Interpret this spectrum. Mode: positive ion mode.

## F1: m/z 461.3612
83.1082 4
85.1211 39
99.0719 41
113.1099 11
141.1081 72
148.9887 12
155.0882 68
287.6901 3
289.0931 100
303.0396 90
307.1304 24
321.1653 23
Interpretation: The ion is C29H49O4+. This scan alone may not settle the call. Much of the strong signal is not assigned to this ion. Observed at 16.6 min.

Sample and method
Organism: Homo sapiens
Acquired on: LTQ Velos ETD
Sample: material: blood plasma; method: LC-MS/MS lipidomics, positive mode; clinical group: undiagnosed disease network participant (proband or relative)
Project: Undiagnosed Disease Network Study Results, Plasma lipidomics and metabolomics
